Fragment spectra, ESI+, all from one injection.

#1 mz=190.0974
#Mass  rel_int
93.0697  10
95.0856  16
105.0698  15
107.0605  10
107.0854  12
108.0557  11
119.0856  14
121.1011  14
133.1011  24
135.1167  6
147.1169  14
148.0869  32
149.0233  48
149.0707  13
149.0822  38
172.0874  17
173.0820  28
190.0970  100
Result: The ion is C10H12N3O+. A better scan would help confirm this. Eluted at 516 s.

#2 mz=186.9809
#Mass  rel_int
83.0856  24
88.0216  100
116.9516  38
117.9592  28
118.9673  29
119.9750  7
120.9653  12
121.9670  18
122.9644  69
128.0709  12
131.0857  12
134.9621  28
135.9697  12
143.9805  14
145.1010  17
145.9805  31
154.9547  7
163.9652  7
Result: Likely inorganic or metal-containing ion. Eluted at 517 s.

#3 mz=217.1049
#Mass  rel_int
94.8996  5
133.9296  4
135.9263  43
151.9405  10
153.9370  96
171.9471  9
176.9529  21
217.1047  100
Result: Likely inorganic or metal-containing ion. Eluted at 517 s.

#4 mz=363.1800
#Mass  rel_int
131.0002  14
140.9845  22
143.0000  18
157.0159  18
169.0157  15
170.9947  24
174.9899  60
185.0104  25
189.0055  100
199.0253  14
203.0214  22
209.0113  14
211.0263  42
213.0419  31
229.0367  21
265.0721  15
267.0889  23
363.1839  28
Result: Likely metal adduct ion. Eluted at 517 s.

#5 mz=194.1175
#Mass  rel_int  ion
58.0656  16  C3H8N+
67.0544  2
71.9519  3
81.0701  3  C6H9+
89.0598  4
95.0856  4  C7H11+ loss of C4H5NO2
111.9684  13
112.9668  8
129.9788  6
130.9662  3
130.9772  2
135.0440  58  C8H7O2+ loss of C3H9N
136.0478  3
148.9773  3
152.0820  4
153.0770  2
175.1481  3
194.1173  100  C11H16NO2+ (precursor)
Result: Ion C11H16NO2+, likely [M]+ of C11H16NO2; structure open. Eluted at 518 s.
Structure candidates for C11H16NO2 [M]+, most likely first: (4-carboxyphenyl)methyl-trimethylazanium, C[N+](C)(C)Cc1ccc(C(=O)O)cc1: 42% | other: 58%

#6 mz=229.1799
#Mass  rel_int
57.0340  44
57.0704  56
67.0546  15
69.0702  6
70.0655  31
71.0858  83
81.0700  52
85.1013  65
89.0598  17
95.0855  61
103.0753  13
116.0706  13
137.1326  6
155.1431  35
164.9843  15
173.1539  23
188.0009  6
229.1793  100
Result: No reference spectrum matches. Formula: undetermined. By mass alone: 173.1539 C10H21O2+, 155.1431 C10H19O+, 137.1326 C10H17+, 103.0753 C5H11O2+, 95.0855 C7H11+, 89.0598 C4H9O2+, 85.1013 C6H13+, 81.0700 C6H9+, 71.0858 C5H11+, 69.0702 C5H9+, 67.0546 C5H7+, 57.0704 C4H9+, 57.0340 C3H5O+. Eluted at 519 s.

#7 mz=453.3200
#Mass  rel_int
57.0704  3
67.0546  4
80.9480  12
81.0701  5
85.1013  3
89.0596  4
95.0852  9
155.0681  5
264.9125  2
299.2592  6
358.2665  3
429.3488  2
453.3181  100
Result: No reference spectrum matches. Formula: undetermined. By mass alone: 95.0852 C7H11+, 89.0596 C4H9O2+, 85.1013 C6H13+, 81.0701 C6H9+, 67.0546 C5H7+, 57.0704 C4H9+. Eluted at 519 s.

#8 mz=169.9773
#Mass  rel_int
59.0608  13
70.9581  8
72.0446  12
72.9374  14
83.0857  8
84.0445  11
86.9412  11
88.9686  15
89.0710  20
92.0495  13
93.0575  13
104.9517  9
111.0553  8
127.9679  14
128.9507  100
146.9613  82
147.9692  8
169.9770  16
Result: Likely inorganic or metal-containing ion. Eluted at 519 s.

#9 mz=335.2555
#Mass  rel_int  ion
55.0547  2  C4H7+
57.0703  2  C4H9+
67.0545  4  C5H7+
69.0701  5  C5H9+
81.0701  8  C6H9+
83.0856  5  C6H11+
93.0699  1  C7H9+
95.0854  10  C7H11+
97.1010  4  C7H13+
109.1014  7  C8H13+
121.1011  4  C9H13+
123.1167  2  C9H15+
135.1165  2  C10H15+
147.1177  1  C11H15+
270.8694  4
288.8780  2
319.2993  6
335.2554  100  C19H36NaO3+ (precursor)
Result: Tentative composition C19H36NaO3+. Eluted at 520 s.

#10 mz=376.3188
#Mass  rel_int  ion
57.0703  62  C4H9+
81.0701  2
100.0755  11  C5H10NO+
156.1382  48  C9H18NO+
335.1657  7
335.2549  33
336.2562  3
362.4354  2
376.3191  100  C22H43NNaO2+ (precursor)
Result: Tentative composition C22H43NNaO2+. This ion alone may not settle the call. Eluted at 520 s.

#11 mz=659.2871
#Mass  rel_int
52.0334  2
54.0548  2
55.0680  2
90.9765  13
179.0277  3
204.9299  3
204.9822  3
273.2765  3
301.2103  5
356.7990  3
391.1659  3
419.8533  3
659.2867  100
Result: Tentative composition C33H50NaO8P2+. This ion alone may not settle the call. Eluted at 520 s.

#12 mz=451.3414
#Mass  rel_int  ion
55.0547  11  C4H7+
67.0546  57  C5H7+
69.0702  30  C5H9+
71.0858  13  C5H11+
79.0544  13  C6H7+
81.0700  84  C6H9+
83.0857  17  C6H11+
90.9763  14
91.0542  11  C7H7+
93.0700  22  C7H9+
95.0855  69  C7H11+
107.0855  16  C8H11+
109.1012  33  C8H13+
121.1011  17  C9H13+
123.1167  21  C9H15+
133.1012  13  C10H13+
379.2843  100  C23H39O4+ loss of C4H8O
380.2888  11
Result: Tentative composition C27H47O5+. Eluted at 520 s.

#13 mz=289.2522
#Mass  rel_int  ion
67.0547  8  C5H7+
81.0700  10  C6H9+
93.0702  9  C7H9+
95.0855  20  C7H11+
107.0856  7  C8H11+
109.1010  17  C8H13+
121.1012  33  C9H13+
123.1165  8  C9H15+
131.0854  9  C10H11+
135.1169  20  C10H15+
145.1015  9  C11H13+
149.1326  8  C11H17+
163.1477  8  C12H19+
173.1331  7  C13H17+
175.1475  7  C13H19+
191.1793  8  C14H23+ loss of C6H10O
271.2417  41  C20H31+ loss of H2O
289.2518  100  C20H33O+ (precursor)
Result: Ion C20H33O+, likely [M+H-H2O]+ of C20H34O2; structure open. Eluted at 521 s.

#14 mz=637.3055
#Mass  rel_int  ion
57.0703  70  C4H9+
83.0492  40  C5H7O+
91.0542  8  C7H7+
141.0697  8  C11H9+
147.1167  57  C11H15+
159.0805  7  C11H11O+
163.0154  5  C5H8O4P+
175.0154  7  C6H8O4P+
227.0468  7  C10H12O4P+
239.0467  19  C11H12O4P+
337.0233  100  C11H15O8P2+
393.0859  40  C15H23O8P2+
469.1171  15  C21H27O8P2+
525.1796  43  C25H35O8P2+
526.1835  6
581.2425  76  C29H43O8P2+ loss of C4H8
582.2458  12
637.3054  15  C33H51O8P2+ (precursor)
Result: Tentative composition C33H51O8P2+. Eluted at 521 s.
Structure candidates for C33H50O8P2 [M+H]+, most likely first: CC(C)(C)c1ccc(OP2(=O)OCC3(CO2)COP(=O)(Oc2ccc(C(C)(C)C)cc2C(C)(C)C)OC3)c(C(C)(C)C)c1: 49% | other: 51%

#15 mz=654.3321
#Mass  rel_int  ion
57.0704  63  C4H9+
83.0492  25  C5H7O+
91.0541  7  C7H7+
147.1167  54  C11H15+
159.0806  5  C11H11O+
161.1325  7  C12H17+
227.0466  7  C10H12O4P+
239.0463  14  C11H12O4P+
337.0233  91  C11H15O8P2+
338.0276  6
393.0858  47  C15H23O8P2+
469.1175  18  C21H27O8P2+
525.1791  48  C25H35O8P2+
526.1821  6
581.2424  100  C29H43O8P2+ loss of C4H11N
582.2462  17
637.3055  69  C33H51O8P2+ loss of NH3
638.3033  12  C32H50NO8P2+ loss of CH4
Result: [M+NH4]+ of C33H50O8P2; best candidate, uncertain: CC(C)(C)c1ccc(OP2(=O)OCC3(CO2)COP(=O)(Oc2ccc(C(C)(C)C)cc2C(C)(C)C)OC3)c(C(C)(C)C)c1. Eluted at 521 s.
Structure candidates for C33H50O8P2 [M+NH4]+, most likely first: CC(C)(C)c1ccc(OP2(=O)OCC3(CO2)COP(=O)(Oc2ccc(C(C)(C)C)cc2C(C)(C)C)OC3)c(C(C)(C)C)c1: 50% | other: 50%

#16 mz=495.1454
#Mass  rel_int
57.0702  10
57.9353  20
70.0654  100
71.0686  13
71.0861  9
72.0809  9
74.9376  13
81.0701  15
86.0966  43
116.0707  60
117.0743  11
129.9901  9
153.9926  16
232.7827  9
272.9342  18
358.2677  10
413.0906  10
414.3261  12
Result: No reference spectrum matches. Formula: undetermined. By mass alone: 116.0707 C5H10NO2+, 86.0966 C5H12N+, 81.0701 C6H9+, 72.0809 C4H10N+, 71.0861 C5H11+, 70.0654 C4H8N+, 57.0702 C4H9+. Eluted at 521 s.

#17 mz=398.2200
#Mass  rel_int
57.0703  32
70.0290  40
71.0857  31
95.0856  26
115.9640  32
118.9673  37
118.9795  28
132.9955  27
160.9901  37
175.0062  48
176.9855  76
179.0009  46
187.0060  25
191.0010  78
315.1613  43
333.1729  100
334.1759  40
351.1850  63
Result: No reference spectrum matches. Formula candidates: C17H36NO7S+ 0.11. By mass alone: 95.0856 C7H11+, 71.0857 C5H11+, 70.0290 C3H4NO+, 57.0703 C4H9+. Eluted at 522 s.

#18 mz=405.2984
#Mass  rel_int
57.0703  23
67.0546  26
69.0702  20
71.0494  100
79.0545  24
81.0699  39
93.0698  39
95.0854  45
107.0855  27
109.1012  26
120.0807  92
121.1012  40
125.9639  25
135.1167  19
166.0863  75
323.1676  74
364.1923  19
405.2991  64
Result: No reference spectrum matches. Formula: undetermined. By mass alone: 135.1167 C10H15+, 121.1012 C9H13+, 120.0807 C8H10N+, 109.1012 C8H13+, 107.0855 C8H11+, 95.0854 C7H11+, 93.0698 C7H9+, 81.0699 C6H9+, 79.0545 C6H7+, 71.0494 C4H7O+, 69.0702 C5H9+, 67.0546 C5H7+, 57.0703 C4H9+. Eluted at 522 s.

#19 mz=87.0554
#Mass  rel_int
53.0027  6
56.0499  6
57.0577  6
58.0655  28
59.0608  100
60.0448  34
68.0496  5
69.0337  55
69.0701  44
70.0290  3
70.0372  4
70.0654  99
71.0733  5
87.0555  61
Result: Ion C3H7N2O+, likely [M+H]+ of C3H6N2O; structure open. Eluted at 522 s.

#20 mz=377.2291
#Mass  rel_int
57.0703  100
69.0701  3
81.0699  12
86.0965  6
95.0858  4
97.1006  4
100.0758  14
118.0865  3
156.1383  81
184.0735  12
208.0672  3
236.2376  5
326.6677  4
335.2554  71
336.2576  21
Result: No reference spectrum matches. Formula: undetermined. By mass alone: 156.1383 C9H18NO+, 100.0758 C5H10NO+, 86.0965 C5H12N+, 81.0699 C6H9+, 57.0703 C4H9+. Eluted at 523 s.

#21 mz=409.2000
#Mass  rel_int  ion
57.0703  100  C4H9+
81.0701  9  C6H9+
89.0598  12
95.0855  7  C7H11+
97.1011  5  C7H13+
100.0755  13  C5H10NO+
109.1012  7  C8H13+
121.1010  5  C9H13+
156.1384  72  C9H18NO+
Result: [M+H]+ of C18H36N2O2S3; best candidate, uncertain: S-(dibutylcarbamoyldisulfanyl) N,N-dibutylcarbamothioate, CCCCN(CCCC)C(=O)SSSC(=O)N(CCCC)CCCC. A better scan would help confirm this. Eluted at 523 s.
Structure candidates for C18H36N2O2S3 [M+H]+, most likely first: S-(dibutylcarbamoyldisulfanyl) N,N-dibutylcarbamothioate, CCCCN(CCCC)C(=O)SSSC(=O)N(CCCC)CCCC: 55% | other: 45%

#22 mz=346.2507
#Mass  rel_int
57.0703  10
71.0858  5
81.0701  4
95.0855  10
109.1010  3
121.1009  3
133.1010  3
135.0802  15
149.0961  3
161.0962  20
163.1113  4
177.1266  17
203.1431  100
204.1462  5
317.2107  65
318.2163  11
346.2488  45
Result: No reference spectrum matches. Formula candidates: C18H37NO3P+ 0.10. By mass alone: 135.0802 C9H11O+, 95.0855 C7H11+, 57.0703 C4H9+. Eluted at 523 s.

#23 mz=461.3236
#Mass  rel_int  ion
57.0703  6  C4H9+
70.0651  3
81.0702  6  C6H9+
95.0855  5  C7H11+
107.0853  3
109.1010  4
123.1172  5  C9H15+
143.0701  15  C7H11O3+
181.0834  100  C8H14NaO3+
209.1158  6  C10H18NaO3+
251.0466  6
313.2736  18  C19H37O3+
363.1719  7
461.3208  48  C26H46NaO5+ (precursor)
Result: Tentative composition C26H46NaO5+. This ion alone may not settle the call. Eluted at 524 s.

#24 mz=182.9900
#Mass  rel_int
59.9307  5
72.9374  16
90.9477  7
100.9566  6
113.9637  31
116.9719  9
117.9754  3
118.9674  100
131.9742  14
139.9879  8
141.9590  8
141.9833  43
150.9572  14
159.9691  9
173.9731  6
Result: Likely inorganic or metal-containing ion. Eluted at 524 s.

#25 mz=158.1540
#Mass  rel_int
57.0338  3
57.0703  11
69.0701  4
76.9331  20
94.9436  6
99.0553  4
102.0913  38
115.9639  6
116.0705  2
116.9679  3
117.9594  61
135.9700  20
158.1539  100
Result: Tentative composition C9H20NO+. Eluted at 524 s.

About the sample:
Sample origin: Escherichia coli
Mass spectrometer: Q Exactive
Preparation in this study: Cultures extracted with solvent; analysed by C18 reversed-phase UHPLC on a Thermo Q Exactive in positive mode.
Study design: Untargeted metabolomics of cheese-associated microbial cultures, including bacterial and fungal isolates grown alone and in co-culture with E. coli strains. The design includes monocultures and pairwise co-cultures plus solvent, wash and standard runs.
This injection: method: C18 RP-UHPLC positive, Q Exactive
Study: cheese cultures - Jan 2018
